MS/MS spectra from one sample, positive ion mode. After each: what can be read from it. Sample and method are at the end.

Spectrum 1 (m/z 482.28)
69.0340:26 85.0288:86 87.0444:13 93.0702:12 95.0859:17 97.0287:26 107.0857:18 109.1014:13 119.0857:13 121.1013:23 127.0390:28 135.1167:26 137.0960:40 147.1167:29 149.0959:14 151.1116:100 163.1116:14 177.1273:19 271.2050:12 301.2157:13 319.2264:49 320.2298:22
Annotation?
Low-mass fragments fit 163.1116 C11H15O+, 151.1116 C10H15O+, 137.0960 C9H13O+, 127.0390 C6H7O3+, 119.0857 C9H11+, 109.1014 C8H13+, 107.0857 C8H11+, 97.0287 C5H5O2+, 95.0859 C7H11+, 93.0702 C7H9+, 87.0444 C4H7O2+, 85.0288 C4H5O2+, 69.0340 C4H5O+. No confident formula. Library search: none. It comes off at 3.1 min.

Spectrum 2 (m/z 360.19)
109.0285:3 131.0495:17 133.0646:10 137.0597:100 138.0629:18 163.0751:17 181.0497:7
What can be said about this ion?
Best ion formula, uncertain: C21H27O5+. The selected precursor is its M+1 isotope peak. Estimated probability 0.69. It comes off at 3.2 min.

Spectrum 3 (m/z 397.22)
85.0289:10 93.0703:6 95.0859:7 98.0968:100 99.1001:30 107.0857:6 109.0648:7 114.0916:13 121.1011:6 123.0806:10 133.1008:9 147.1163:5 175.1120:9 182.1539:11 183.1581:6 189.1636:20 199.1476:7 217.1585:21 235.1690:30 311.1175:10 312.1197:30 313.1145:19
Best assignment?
Low-mass fragments fit 123.0806 C8H11O+, 114.0916 C6H12NO+, 109.0648 C7H9O+, 107.0857 C8H11+, 98.0968 C6H12N+, 95.0859 C7H11+, 93.0703 C7H9+, 85.0289 C4H5O2+. No confident formula. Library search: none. It comes off at 3.2 min.

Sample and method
Sample origin: Euphorbiaceae
Instrument: Q-Exactive Plus
Preparation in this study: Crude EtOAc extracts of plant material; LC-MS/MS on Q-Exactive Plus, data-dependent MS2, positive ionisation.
Method: Q-Exactive Plus, ddMS2, positive mode
Setting: New Caledonia
Extract: ethyl acetate
Material: plant crude extract
Dataset: New Caledonian Euphorbiaceae part2
